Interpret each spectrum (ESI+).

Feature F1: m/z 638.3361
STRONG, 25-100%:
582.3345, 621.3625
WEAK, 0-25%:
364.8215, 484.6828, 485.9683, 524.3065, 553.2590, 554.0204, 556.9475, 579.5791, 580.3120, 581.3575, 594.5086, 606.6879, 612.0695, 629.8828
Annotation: Ion formula probably C33H54NO7P2+. This ion alone may not settle the call. Much of the strong signal is not assigned to this ion. tR 12.3 min.

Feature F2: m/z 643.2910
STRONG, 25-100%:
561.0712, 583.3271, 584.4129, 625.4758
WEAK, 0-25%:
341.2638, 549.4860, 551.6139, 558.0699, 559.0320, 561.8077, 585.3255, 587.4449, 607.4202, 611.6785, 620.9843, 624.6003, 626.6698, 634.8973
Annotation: Composition C33H50NaO7P2+; not identified further. This ion alone may not settle the call. tR 12.4 min.

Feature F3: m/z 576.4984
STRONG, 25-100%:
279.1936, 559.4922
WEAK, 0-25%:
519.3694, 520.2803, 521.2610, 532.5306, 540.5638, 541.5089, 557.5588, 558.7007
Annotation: Ion formula probably C36H66NO4+. This scan alone may not settle the call. tR 12.5 min.

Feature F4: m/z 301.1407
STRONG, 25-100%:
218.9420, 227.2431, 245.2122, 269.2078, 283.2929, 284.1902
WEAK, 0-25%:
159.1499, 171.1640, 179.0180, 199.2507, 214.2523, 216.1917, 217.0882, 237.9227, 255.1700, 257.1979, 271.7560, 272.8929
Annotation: Ion formula probably C16H22NaO4+. This scan alone may not settle the call. Much of the strong signal is not assigned to this ion. tR 12.6 min.

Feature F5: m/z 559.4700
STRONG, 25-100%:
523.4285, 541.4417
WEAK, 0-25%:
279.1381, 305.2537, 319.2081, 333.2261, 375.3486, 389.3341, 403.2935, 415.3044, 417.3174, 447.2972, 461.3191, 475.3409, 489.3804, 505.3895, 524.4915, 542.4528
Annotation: Ion formula probably C36H63O4+. This scan alone may not settle the call. Much of the strong signal is not assigned to this ion. tR 12.6 min.

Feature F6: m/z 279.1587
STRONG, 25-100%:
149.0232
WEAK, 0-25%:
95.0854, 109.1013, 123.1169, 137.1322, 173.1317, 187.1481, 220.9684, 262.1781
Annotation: [M+H]+ of C16H22O4; a weak lead is Dibutyl phthalate, CCCCOC(=O)c1ccccc1C(=O)OCCCC or something close to it. Class: Benzene and substituted derivatives. (p = 0.50). tR 12.6 min.
Peaks: 149.0232: C8H5O3+ loss of C8H18O; 137.1322: C10H17+ loss of C6H6O4; 109.1013: C8H13+ loss of C8H10O4; 95.0854: C7H11+ loss of C9H12O4
Candidates for C16H22O4 [M+H]+, with the chance of each: Dibutyl phthalate, CCCCOC(=O)c1ccccc1C(=O)OCCCC 0.50; Diisobutyl phthalate, CC(C)COC(=O)c1ccccc1C(=O)OCC(C)C 0.07; MEHP, CCCCC(CC)COC(=O)c1ccccc1C(=O)O 0.05; other 0.38

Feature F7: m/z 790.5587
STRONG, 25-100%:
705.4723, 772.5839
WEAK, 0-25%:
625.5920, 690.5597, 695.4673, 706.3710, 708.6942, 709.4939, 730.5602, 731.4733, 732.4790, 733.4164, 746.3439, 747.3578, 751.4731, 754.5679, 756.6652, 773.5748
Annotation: Ion formula probably C42H81NO10P+. This scan alone may not settle the call. Much of the strong signal is not assigned to this ion. tR 12.7 min.

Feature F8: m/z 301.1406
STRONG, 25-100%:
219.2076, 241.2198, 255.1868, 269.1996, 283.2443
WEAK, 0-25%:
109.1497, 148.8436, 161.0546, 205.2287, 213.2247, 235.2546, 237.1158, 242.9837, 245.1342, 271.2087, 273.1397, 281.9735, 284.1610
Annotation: Composition C16H22NaO4+; not identified further. This ion alone may not settle the call. Much of the strong signal is not assigned to this ion. tR 12.9 min.

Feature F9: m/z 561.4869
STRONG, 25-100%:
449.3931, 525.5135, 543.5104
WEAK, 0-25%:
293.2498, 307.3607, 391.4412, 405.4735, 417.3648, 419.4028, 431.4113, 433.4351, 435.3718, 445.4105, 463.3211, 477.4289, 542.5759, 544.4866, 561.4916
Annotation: Composition C36H65O4+; not identified further. This scan alone may not settle the call. Much of the strong signal is not assigned to this ion. tR 13.0 min.

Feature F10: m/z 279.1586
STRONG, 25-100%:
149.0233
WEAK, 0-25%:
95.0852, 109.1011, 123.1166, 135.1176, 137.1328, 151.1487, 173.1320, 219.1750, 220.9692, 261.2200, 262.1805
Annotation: [M+H]+ of C16H22O4; a weak lead is Dibutyl phthalate, CCCCOC(=O)c1ccccc1C(=O)OCCCC or something close to it. Class: Benzene and substituted derivatives. (p = 0.50). tR 13.0 min.
Peaks: 149.0233: C8H5O3+ loss of C8H18O; 123.1166: C9H15+ loss of C7H8O4; 109.1011: C8H13+ loss of C8H10O4; 95.0852: C7H11+ loss of C9H12O4
Candidates for C16H22O4 [M+H]+, with the chance of each: Dibutyl phthalate, CCCCOC(=O)c1ccccc1C(=O)OCCCC 0.50; Diisobutyl phthalate, CC(C)COC(=O)c1ccccc1C(=O)OCC(C)C 0.07; MEHP, CCCCC(CC)COC(=O)c1ccccc1C(=O)O 0.05; other 0.38

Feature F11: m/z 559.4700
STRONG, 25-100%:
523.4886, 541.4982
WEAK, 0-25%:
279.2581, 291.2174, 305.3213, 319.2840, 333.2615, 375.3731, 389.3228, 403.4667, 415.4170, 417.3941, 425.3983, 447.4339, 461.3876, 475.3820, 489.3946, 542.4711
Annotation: Ion formula probably C36H63O4+. This scan alone may not settle the call. Much of the strong signal is not assigned to this ion. tR 13.1 min.

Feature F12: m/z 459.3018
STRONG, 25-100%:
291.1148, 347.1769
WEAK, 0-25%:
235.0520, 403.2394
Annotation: Ion formula probably C28H44O3P+. Class: Benzene and substituted derivatives. (p = 0.78). tR 13.1 min.
Peaks: 403.2394: C24H36O3P+ loss of C4H8; 347.1769: C20H28O3P+ loss of C8H16; 291.1148: C16H20O3P+ loss of C12H24
Candidates for C28H43O3P [M+H]+, with the chance of each: bis(2,4-ditert-butylphenyl) hydrogen phosphite, CC(C)(C)c1ccc(OP(O)Oc2ccc(C(C)(C)C)cc2C(C)(C)C)c(C(C)(C)C)c1 0.45; other 0.55

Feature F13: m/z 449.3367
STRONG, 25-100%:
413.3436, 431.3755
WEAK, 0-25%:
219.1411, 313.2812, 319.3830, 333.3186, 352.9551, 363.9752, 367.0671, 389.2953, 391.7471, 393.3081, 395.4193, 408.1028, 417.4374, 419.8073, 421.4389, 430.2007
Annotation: Ion formula probably C26H45N2O4+. This scan alone may not settle the call. Much of the strong signal is not assigned to this ion. tR 13.3 min.

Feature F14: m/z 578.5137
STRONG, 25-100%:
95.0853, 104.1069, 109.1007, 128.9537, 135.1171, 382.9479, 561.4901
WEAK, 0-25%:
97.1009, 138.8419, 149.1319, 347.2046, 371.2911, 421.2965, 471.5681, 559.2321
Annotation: Ion formula probably C36H68NO4+. This scan alone may not settle the call. tR 13.4 min.

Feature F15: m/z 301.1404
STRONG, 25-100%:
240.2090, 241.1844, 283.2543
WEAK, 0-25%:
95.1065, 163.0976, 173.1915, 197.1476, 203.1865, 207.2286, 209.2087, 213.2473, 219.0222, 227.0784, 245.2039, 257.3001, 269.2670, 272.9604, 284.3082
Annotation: Ion formula probably C16H22NaO4+. This scan alone may not settle the call. Much of the strong signal is not assigned to this ion. tR 13.5 min.

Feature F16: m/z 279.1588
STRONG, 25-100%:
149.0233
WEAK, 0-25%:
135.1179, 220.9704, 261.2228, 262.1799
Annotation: Ion C16H23O4+, likely [M+H]+ of C16H22O4; structure open. Class: Benzene and substituted derivatives. This scan alone may not settle the call. (p = 0.89). tR 13.5 min.
Peaks: 149.0233: C8H5O3+ loss of C8H18O
Candidates for C16H22O4 [M+H]+, with the chance of each: Dibutyl phthalate, CCCCOC(=O)c1ccccc1C(=O)OCCCC 0.27; Diisobutyl phthalate, CC(C)COC(=O)c1ccccc1C(=O)OCC(C)C 0.07; Octyl hydrogen phthalate, CCCCCCCCOC(=O)c1ccccc1C(=O)O 0.05; other 0.61

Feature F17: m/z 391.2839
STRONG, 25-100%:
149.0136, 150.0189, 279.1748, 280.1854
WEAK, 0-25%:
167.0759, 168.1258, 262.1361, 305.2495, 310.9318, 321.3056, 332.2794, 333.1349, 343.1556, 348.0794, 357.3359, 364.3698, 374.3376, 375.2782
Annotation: Ion formula probably C24H39O4+. This scan alone may not settle the call. Much of the strong signal is not assigned to this ion. tR 13.6 min.

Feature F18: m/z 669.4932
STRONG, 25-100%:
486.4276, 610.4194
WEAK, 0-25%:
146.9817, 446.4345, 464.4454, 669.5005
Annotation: A weak lead: SM 30:1;O2, C35H71N2O6P, [M+Na]+. (p = 0.54). tR 13.7 min.
Peaks: 669.5005: C35H71N2NaO6P+ precursor; 610.4194: C32H62NNaO6P+ loss of C3H9N; 486.4276: C30H57NNaO2+ loss of C5H14NO4P; 146.9817: C2H5NaO4P+

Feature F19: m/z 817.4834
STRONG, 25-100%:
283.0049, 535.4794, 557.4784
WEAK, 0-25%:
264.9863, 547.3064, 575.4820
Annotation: Ion formula probably C40H75NaO13P+. This scan alone may not settle the call. (p = 0.70). tR 13.8 min.
Peaks: 557.4784: C33H65O6+

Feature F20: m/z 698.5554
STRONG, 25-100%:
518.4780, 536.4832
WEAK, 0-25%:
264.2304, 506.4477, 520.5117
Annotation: Ion C40H76NO8+, likely [M+H]+ of C40H75NO8; structure open. Class: Sphingolipids. This scan alone may not settle the call. (p = 0.92). tR 13.9 min.
Peaks: 536.4832: C37H62NO+ loss of C3H14O7; 518.4780: C30H64NO5+ loss of C10H12O3

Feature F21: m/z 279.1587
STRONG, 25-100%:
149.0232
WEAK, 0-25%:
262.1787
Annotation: Ion C16H23O4+, likely [M+H]+ of C16H22O4; structure open. Class: Benzene and substituted derivatives. (p = 0.98). tR 13.9 min.
Peaks: 149.0232: C8H5O3+ loss of C8H18O
Candidates for C16H22O4 [M+H]+, with the chance of each: Dibutyl phthalate, CCCCOC(=O)c1ccccc1C(=O)OCCCC 0.30; Diisobutyl phthalate, CC(C)COC(=O)c1ccccc1C(=O)OCC(C)C 0.11; MEHP, CCCCC(CC)COC(=O)c1ccccc1C(=O)O 0.07; Octyl hydrogen phthalate, CCCCCCCCOC(=O)c1ccccc1C(=O)O 0.05; other 0.47

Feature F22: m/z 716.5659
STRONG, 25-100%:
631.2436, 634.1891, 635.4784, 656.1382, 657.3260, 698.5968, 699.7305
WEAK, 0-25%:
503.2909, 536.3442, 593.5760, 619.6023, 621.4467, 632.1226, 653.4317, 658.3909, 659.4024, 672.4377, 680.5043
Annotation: Ion formula probably C40H78NO9+. This scan alone may not settle the call. Much of the strong signal is not assigned to this ion. tR 14.0 min.

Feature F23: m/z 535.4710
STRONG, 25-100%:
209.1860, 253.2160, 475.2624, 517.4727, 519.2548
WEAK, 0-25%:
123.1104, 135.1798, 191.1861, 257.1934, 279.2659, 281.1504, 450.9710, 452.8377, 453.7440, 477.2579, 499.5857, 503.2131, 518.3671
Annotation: Ion formula probably C34H63O4+. Much of the strong signal is not assigned to this ion. tR 14.0 min.

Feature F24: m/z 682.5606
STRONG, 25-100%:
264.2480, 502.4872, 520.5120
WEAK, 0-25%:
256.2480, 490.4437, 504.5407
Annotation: Composition C40H76NO7+; not identified further. This scan alone may not settle the call. tR 14.3 min.

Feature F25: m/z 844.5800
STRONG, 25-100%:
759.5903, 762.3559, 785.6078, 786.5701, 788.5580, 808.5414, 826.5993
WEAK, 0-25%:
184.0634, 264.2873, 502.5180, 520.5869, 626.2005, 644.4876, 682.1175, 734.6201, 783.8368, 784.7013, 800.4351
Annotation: Ion formula probably C49H83NO8P+. This scan alone may not settle the call. tR 14.4 min.

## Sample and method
Organism: Homo sapiens
MS platform: LTQ Velos ETD
Method: LC-MS/MS lipidomics positive mode
Clinical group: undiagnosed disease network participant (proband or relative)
Material: blood plasma
Data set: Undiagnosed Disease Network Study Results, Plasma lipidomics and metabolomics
